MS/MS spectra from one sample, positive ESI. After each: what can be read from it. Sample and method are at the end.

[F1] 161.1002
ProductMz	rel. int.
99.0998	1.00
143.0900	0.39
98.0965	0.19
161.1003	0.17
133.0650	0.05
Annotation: Ion formula C7H14NO3+; adduct and structure open. The selected precursor is its M+1 isotope peak. Elutes at 2.1 min.

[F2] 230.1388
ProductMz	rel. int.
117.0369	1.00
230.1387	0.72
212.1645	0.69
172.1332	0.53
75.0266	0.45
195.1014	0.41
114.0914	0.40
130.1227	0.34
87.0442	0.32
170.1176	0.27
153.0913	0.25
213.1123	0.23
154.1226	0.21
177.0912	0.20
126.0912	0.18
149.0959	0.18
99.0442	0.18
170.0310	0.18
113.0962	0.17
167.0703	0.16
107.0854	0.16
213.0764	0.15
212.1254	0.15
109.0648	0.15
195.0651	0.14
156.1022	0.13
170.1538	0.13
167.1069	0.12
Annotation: Ion formula C11H20NO4+; adduct and structure open. Elutes at 2.2 min.
Peaks: m/z 87.0442 C4H7O2+ loss of C7H13NO2; m/z 99.0442 C5H7O2+ loss of C6H13NO2; m/z 107.0854 C8H11+ loss of C3H9NO4; m/z 109.0648 C7H9O+ loss of C4H11NO3; m/z 113.0962 C7H13O+ loss of C4H7NO3; m/z 149.0959 C10H13O+ loss of CH7NO3; m/z 153.0913 C9H13O2+ loss of C2H7NO2; m/z 154.1226 C9H16NO+ loss of C2H4O3; m/z 156.1022 C8H14NO2+ loss of C3H6O2; m/z 167.0703 C9H11O3+ loss of C2H9NO; m/z 167.1069 C10H15O2+ loss of CH5NO2; m/z 170.1176 C9H16NO2+ loss of C2H4O2; m/z 172.1332 C9H18NO2+ loss of C2H2O2; m/z 177.0912 C11H13O2+ loss of 2 H2O + NH3; m/z 195.1014 C11H15O3+ loss of H2O + NH3; m/z 213.1123 C11H17O4+ loss of NH3; m/z 230.1387 C11H20NO4+ precursor

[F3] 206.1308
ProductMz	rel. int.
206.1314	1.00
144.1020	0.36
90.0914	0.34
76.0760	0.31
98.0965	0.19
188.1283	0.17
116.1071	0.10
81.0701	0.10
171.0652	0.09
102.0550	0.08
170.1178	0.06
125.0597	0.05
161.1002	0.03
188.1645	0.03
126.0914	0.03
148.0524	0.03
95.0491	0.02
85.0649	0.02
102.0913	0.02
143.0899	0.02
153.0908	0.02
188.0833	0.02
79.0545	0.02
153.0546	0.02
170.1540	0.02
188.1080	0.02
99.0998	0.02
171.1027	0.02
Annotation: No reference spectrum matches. Formula: undetermined. By mass alone: 170.1540 C10H20NO+, 126.0914 C7H12NO+, 116.1071 C6H14NO+, 102.0913 C5H12NO+, 98.0965 C6H12N+, 90.0914 C4H12NO+, 85.0649 C5H9O+, 81.0701 C6H9+, 79.0545 C6H7+, 76.0760 C3H10NO+. Elutes at 1.9 min.

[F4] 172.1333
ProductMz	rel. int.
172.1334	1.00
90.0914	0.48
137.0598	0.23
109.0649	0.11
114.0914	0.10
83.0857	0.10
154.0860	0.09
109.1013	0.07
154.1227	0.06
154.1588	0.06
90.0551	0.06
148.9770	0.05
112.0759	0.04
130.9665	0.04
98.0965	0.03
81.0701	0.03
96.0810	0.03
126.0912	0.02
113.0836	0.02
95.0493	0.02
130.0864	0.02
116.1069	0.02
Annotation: Likely formula C9H17NO2 ([M+H]+, ion C9H18NO2+). Elutes at 1.8 min.
Peaks: m/z 81.0701 C6H9+ loss of C3H9NO2; m/z 83.0857 C6H11+ loss of C3H7NO2; m/z 90.0551 C3H8NO2+ loss of C6H10; m/z 90.0914 C4H12NO+ loss of C5H6O; m/z 95.0493 C6H7O+ loss of C3H11NO; m/z 96.0810 C6H10N+ loss of C3H8O2; m/z 98.0965 C6H12N+ loss of C3H6O2; m/z 109.0649 C7H9O+ loss of C2H9NO; m/z 109.1013 C8H13+ loss of CH5NO2; m/z 112.0759 C6H10NO+ loss of C3H8O; m/z 114.0914 C6H12NO+ loss of C3H6O; m/z 116.1069 C6H14NO+ loss of C3H4O; m/z 126.0912 C7H12NO+ loss of C2H6O; m/z 130.0864 C6H12NO2+ loss of C3H6; m/z 154.1227 C9H16NO+ loss of H2O; m/z 172.1334 C9H18NO2+ precursor

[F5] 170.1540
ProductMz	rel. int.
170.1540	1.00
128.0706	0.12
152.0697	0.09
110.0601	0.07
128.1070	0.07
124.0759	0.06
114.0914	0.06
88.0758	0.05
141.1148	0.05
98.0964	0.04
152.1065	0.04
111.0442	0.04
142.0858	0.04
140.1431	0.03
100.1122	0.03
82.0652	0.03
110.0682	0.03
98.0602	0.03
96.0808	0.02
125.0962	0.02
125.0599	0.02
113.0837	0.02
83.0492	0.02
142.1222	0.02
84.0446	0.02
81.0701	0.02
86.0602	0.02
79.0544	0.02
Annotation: Likely formula C10H19NO ([M+H]+, ion C10H20NO+). Elutes at 1.8 min.
Peaks: m/z 79.0544 C6H7+ loss of C4H13NO; m/z 81.0701 C6H9+ loss of C4H11NO; m/z 82.0652 C5H8N+ loss of C5H12O; m/z 83.0492 C5H7O+ loss of C5H13N; m/z 84.0446 C4H6NO+ loss of C6H14; m/z 86.0602 C4H8NO+ loss of C6H12; m/z 88.0758 C4H10NO+ loss of C6H10; m/z 96.0808 C6H10N+ loss of C4H10O; m/z 98.0602 C5H8NO+ loss of C5H12; m/z 98.0964 C6H12N+ loss of C4H8O; m/z 100.1122 C6H14N+ loss of C4H6O; m/z 114.0914 C6H12NO+ loss of C4H8; m/z 125.0962 C8H13O+ loss of C2H7N; m/z 128.1070 C7H14NO+ loss of C3H6; m/z 140.1431 C9H18N+ loss of CH2O; m/z 142.1222 C8H16NO+ loss of C2H4; m/z 170.1540 C10H20NO+ precursor

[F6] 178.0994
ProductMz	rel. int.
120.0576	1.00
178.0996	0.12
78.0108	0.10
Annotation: Ion formula probably C8H17ClNO+. Elutes at 1.7 min.
Peaks: m/z 78.0108 C2H5ClN+ loss of C6H12O; m/z 120.0576 C5H11ClN+ loss of C3H6O; m/z 178.0996 C8H17ClNO+ precursor

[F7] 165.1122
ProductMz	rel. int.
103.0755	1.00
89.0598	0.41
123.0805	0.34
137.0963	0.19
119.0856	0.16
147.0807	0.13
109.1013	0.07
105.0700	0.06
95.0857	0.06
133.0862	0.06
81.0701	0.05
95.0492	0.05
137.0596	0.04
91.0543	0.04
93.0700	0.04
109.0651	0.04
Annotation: Tentatively Triethylene glycol monomethyl ether, COCCOCCOCCO or a related isomer (C7H16O4, [M+H]+). Elutes at 2.2 min.
Candidates for C7H16O4 [M+H]+, with the chance of each: Triethylene glycol monomethyl ether, COCCOCCOCCO (0.10); none of these (0.90)
Peaks: m/z 81.0701 C6H9+ loss of CH8O4; m/z 89.0598 C4H9O2+ loss of C3H8O2; m/z 93.0700 C7H9+ loss of H8O4; m/z 95.0492 C6H7O+ loss of CH10O3; m/z 103.0755 C5H11O2+ loss of C2H6O2; m/z 133.0862 C6H13O3+ loss of CH4O

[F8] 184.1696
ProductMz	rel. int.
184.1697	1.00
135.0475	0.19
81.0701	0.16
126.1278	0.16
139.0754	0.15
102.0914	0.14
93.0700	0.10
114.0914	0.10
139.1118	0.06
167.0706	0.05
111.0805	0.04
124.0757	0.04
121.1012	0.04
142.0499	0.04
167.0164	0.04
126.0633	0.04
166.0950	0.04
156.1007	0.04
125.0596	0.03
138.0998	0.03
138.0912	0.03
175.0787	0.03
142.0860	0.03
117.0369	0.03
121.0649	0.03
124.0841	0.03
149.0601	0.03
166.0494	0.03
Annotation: Ion formula C11H22NO+; adduct and structure open. Elutes at 2.3 min.

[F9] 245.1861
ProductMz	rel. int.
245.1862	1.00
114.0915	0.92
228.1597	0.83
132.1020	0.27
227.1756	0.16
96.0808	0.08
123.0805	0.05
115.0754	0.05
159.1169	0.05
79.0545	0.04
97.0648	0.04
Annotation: [M+H]+ of C12H24N2O3, probably N-(6-aminohexanoyl)-6-aminohexanoic acid, NCCCCCC(=O)NCCCCCC(=O)O. Elutes at 2.3 min.
Candidates for C12H24N2O3 [M+H]+, with the chance of each: N-(6-aminohexanoyl)-6-aminohexanoic acid, NCCCCCC(=O)NCCCCCC(=O)O (0.73); none of these (0.27)
Peaks: m/z 79.0545 C6H7+ loss of C6H18N2O3; m/z 96.0808 C6H10N+ loss of C6H15NO3; m/z 97.0648 C6H9O+ loss of C6H16N2O2; m/z 114.0915 C6H12NO+ (*C(=O)CCCCCN); m/z 115.0754 C6H11O2+ (*CCCCCC(=O)O); m/z 132.1020 C6H14NO2+ (*NCCCCCC(=O)O); m/z 227.1756 C12H23N2O2+ loss of H2O; m/z 228.1597 C12H22NO3+ loss of NH3; m/z 245.1862 C12H25N2O3+ precursor

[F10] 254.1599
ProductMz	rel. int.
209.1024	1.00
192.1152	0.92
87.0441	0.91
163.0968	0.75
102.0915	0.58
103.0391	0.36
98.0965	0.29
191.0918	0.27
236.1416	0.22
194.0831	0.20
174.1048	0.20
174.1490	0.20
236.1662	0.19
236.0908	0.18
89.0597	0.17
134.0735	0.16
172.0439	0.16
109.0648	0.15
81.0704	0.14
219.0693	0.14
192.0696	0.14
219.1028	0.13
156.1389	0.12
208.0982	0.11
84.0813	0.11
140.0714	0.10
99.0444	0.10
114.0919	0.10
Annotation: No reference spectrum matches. Formula: undetermined. Mass differences fit C2H7N to 209.1024, C3H9NO2 to 163.0968. By mass alone: 174.1490 C9H20NO2+, 163.0968 C7H15O4+, 102.0915 C5H12NO+, 89.0597 C4H9O2+. Often a marker: 89.0597 (polyethylene glycol unit); isomers are possible. Elutes at 1.9 min.

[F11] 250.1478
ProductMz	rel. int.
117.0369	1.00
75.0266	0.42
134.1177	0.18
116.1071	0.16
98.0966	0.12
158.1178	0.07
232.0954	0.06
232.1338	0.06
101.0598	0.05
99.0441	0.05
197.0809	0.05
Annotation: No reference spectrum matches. Candidate ion formulas, none certain: C11H24NO3S+ (74% of fragment height). If right, neutral C11H23NO3S, [M+H]+. Assuming C11H24NO3S+: fragment formulas: 158.1178 C8H16NO2+, 134.1177 C6H16NO2+, 117.0369 C5H9OS+, 116.1071 C6H14NO+, 101.0598 C5H9O2+, 99.0441 C5H7O2+, 98.0966 C6H12N+, 75.0266 C3H7S+. Elutes at 2.2 min.

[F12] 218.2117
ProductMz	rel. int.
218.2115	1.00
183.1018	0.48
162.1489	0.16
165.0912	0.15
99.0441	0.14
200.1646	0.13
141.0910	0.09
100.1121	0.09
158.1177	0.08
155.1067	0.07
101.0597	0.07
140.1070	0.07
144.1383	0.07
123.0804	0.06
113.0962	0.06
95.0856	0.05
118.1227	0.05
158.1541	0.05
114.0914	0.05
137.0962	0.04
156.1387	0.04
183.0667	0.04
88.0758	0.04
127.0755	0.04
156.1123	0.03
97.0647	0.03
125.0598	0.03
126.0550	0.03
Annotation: Ion formula probably C12H28NO2+. Elutes at 1.9 min.

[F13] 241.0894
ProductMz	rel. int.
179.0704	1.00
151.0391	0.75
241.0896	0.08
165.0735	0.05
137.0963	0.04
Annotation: Ion formula probably C12H17O3S+. Elutes at 2.1 min.
Candidates for C12H17O3S [M]+, with the chance of each: COc1cc(C(=O)CC[S+](C)C)ccc1O (in silico) (0.14); none of these (0.86)
Peaks: m/z 137.0963 C9H13O+ loss of C3H4O2S; m/z 151.0391 C8H7O3+ loss of C4H10S; m/z 165.0735 C10H13S+ loss of C2H4O3; m/z 179.0704 C10H11O3+ loss of C2H6S; m/z 241.0896 C12H17O3S+ precursor

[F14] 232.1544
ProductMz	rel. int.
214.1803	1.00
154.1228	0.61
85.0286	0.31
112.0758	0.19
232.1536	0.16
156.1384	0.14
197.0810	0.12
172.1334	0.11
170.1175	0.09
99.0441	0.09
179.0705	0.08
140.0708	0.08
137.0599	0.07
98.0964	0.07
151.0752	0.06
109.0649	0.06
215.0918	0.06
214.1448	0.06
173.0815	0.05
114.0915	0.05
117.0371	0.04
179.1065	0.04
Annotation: Ion formula probably C11H22NO4+. Elutes at 2.1 min.
Peaks: m/z 85.0286 C4H5O2+ loss of C7H17NO2; m/z 98.0964 C6H12N+ loss of C5H10O4; m/z 99.0441 C5H7O2+ loss of C6H15NO2; m/z 109.0649 C7H9O+ loss of C4H13NO3; m/z 112.0758 C6H10NO+ loss of C5H12O3; m/z 114.0915 C6H12NO+ loss of C5H10O3; m/z 137.0599 C8H9O2+ loss of C3H13NO2; m/z 151.0752 C9H11O2+ loss of C2H11NO2; m/z 154.1228 C9H16NO+ loss of C2H6O3; m/z 156.1384 C9H18NO+ loss of C2H4O3; m/z 170.1175 C9H16NO2+ loss of C2H6O2; m/z 172.1334 C9H18NO2+ loss of C2H4O2; m/z 173.0815 C8H13O4+ loss of C3H9N; m/z 179.1065 C11H15O2+ loss of 2 H2O + NH3; m/z 214.1448 C11H20NO3+ loss of H2O; m/z 232.1536 C11H22NO4+ precursor

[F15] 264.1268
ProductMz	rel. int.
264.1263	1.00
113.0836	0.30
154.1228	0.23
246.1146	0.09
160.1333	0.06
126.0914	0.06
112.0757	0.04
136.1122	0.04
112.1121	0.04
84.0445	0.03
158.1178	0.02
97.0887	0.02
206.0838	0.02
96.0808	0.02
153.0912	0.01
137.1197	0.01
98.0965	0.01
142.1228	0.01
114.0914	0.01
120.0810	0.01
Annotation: Ion formula C11H22NO4S+; adduct and structure open. A better scan would help confirm this. Elutes at 2.1 min.
Peaks: m/z 84.0445 C4H6NO+ loss of C7H16O3S; m/z 96.0808 C6H10N+ loss of C5H12O4S; m/z 98.0965 C6H12N+ loss of C5H10O4S; m/z 112.0757 C6H10NO+ loss of C5H12O3S; m/z 112.1121 C7H14N+ loss of C4H8O4S; m/z 114.0914 C6H12NO+ loss of C5H10O3S; m/z 120.0810 C8H10N+ loss of C3H12O4S; m/z 126.0914 C7H12NO+ loss of C4H10O3S; m/z 136.1122 C9H14N+ loss of C2H8O4S; m/z 142.1228 C8H16NO+ loss of C3H6O3S; m/z 153.0912 C9H13O2+ loss of C2H9NO2S; m/z 154.1228 C9H16NO+ loss of C2H6O3S; m/z 158.1178 C8H16NO2+ loss of C3H6O2S; m/z 160.1333 C8H18NO2+ loss of C3H4O2S; m/z 206.0838 C8H16NO3S+ loss of C3H6O; m/z 264.1263 C11H22NO4S+ precursor

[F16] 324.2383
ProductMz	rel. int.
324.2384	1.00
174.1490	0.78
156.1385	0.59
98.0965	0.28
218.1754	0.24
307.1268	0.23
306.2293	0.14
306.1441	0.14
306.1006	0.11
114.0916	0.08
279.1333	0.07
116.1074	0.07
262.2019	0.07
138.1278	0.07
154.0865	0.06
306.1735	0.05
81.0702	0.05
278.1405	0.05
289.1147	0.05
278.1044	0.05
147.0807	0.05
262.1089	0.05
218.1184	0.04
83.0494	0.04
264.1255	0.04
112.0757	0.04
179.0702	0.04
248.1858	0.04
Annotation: Likely formula C15H33NO6 ([M+H]+, ion C15H34NO6+). Elutes at 2.2 min.
Peaks: m/z 81.0702 C6H9+; m/z 83.0494 C5H7O+; m/z 98.0965 C6H12N+; m/z 112.0757 C6H10NO+; m/z 114.0916 C6H12NO+; m/z 116.1074 C6H14NO+; m/z 138.1278 C9H16N+ loss of C6H18O6; m/z 147.0807 C10H11O+ loss of C5H23NO5; m/z 154.0865 C8H12NO2+ loss of C7H22O4; m/z 156.1385 C9H18NO+ loss of C6H16O5; m/z 174.1490 C9H20NO2+ loss of C6H14O4; m/z 218.1754 C11H24NO3+ loss of C4H10O3; m/z 248.1858 C12H26NO4+ loss of C3H8O2; m/z 262.2019 C13H28NO4+ loss of C2H6O2; m/z 324.2384 C15H34NO6+ precursor

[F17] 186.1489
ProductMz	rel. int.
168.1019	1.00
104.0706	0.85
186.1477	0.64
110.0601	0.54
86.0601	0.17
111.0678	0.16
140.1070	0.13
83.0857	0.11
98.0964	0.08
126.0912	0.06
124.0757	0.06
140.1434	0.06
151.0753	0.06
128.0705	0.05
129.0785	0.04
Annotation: Likely formula C10H19NO2 ([M+H]+, ion C10H20NO2+). Elutes at 1.9 min.

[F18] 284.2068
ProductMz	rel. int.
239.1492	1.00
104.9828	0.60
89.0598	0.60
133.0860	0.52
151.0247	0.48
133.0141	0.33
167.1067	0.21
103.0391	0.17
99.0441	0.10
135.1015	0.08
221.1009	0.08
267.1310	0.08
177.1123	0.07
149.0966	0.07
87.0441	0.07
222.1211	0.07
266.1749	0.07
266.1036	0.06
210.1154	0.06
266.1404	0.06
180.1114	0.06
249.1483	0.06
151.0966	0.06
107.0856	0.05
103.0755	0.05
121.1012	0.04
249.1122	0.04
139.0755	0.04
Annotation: Likely formula C12H26O6 ([M+NH4]+, ion C12H30NO6+). A better scan would help confirm this. Elutes at 2.3 min.
Candidates for C12H26O6 [M+NH4]+, with the chance of each: 3,6,9,12,15-Pentaoxaheptadecan-1-ol, CCOCCOCCOCCOCCOCCO (0.49); none of these (0.51)
Peaks: m/z 87.0441 C4H7O2+ loss of C8H23NO4; m/z 89.0598 C4H9O2+ loss of C8H21NO4; m/z 99.0441 C5H7O2+ loss of C7H23NO4; m/z 103.0391 C4H7O3+ loss of C8H23NO3; m/z 103.0755 C5H11O2+ loss of C7H19NO4; m/z 107.0856 C8H11+ loss of C4H19NO6; m/z 133.0860 C6H13O3+ loss of C6H17NO3; m/z 135.1015 C6H15O3+ loss of C6H15NO3; m/z 139.0755 C8H11O2+ loss of C4H19NO4; m/z 149.0966 C10H13O+ loss of C2H17NO5; m/z 151.0966 C6H15O4+ loss of C6H15NO2; m/z 167.1067 C10H15O2+ loss of C2H15NO4; m/z 239.1492 C10H23O6+ loss of C2H7N

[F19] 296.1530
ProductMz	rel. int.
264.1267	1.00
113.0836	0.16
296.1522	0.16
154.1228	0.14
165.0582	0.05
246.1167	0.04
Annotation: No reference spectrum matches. Candidate ion formulas, none certain: C12H26NO5S+ (91% of fragment height). If right, neutral C12H25NO5S, [M+H]+. Assuming C12H26NO5S+: main product ions: 264.1267 C11H22NO4S+, 246.1167 C11H20NO3S+, 165.0582 C6H13O3S+, 154.1228 C9H16NO+. Mass differences fit CH4O to 264.1267. Elutes at 2.1 min.

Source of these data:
Source given for the study: environmental samples
Mass spectrometer: Q Exactive
Study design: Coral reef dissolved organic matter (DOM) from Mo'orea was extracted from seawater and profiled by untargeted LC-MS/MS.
Method: Q Exactive LC-MS/MS, PPL extract
Setting: coral reef, Mo'orea
Material: seawater DOM (PPL extract)
Study: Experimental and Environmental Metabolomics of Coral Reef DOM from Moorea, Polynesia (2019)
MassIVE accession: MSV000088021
